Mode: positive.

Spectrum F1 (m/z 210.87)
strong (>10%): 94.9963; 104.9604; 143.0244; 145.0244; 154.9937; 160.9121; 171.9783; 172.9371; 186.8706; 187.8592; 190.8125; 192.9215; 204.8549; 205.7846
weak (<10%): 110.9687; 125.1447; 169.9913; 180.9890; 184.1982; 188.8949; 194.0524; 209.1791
Reads as inorganic or metal-containing ion. Eluted at 1.4 min.

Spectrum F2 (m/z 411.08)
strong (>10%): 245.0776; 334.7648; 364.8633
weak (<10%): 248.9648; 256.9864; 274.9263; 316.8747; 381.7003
Reads as inorganic or metal-containing ion. Eluted at 1.5 min.

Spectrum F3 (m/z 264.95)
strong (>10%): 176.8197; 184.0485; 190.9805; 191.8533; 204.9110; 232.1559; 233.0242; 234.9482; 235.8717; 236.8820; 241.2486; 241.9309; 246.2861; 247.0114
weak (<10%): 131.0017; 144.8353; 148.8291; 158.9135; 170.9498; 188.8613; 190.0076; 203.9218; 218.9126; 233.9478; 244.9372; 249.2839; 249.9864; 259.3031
Reads as inorganic or metal-containing ion. Eluted at 1.5 min.

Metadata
Organism or sample type: Hyalidium penicilliforme
Acquired on: LTQ Advantage Max spectrometer
Method: LTQ Advantage Max
Data set: Cyanobacteria, Hyalidium penicilliforme
Accession: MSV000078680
